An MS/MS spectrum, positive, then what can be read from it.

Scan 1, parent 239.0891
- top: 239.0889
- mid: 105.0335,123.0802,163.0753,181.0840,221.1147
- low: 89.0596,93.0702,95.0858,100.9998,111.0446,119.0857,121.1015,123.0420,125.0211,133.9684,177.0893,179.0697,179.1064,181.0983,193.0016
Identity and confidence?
Ion C10H16NaO5+, likely [M+Na]+ of C10H16O5; structure open. This ion alone may not settle the call. RT = 3.4 min.
Fragment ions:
239.0889: C10H16NaO5+ precursor
181.0840: C8H14NaO3+ (loss of C2H2O2)
179.0697: C10H11O3+ (loss of H5NaO2)
177.0893: C9H14NaO2+ (loss of CH2O3)
163.0753: C10H11O2+ (loss of H5NaO3)
125.0211: C4H6NaO3+
123.0802: C8H11O+
123.0420: C5H8NaO2+
121.1015: C9H13+
119.0857: C9H11+
111.0446: C6H7O2+
105.0335: C7H5O+
95.0858: C7H11+
93.0702: C7H9+
89.0596: C4H9O2+

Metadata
Acquired on: Q Exactive
Study design: Ocean dissolved organic matter (DOM) from a coastal pier was extracted on PPL sorbent at different sample pH values to optimize extraction. Duplicate extractions at pH 3 to 6 are compared, with blanks included.
Run type: blank
Project: Non-targted LC-MS/MS of SIO Pier DOM samples pH-opti
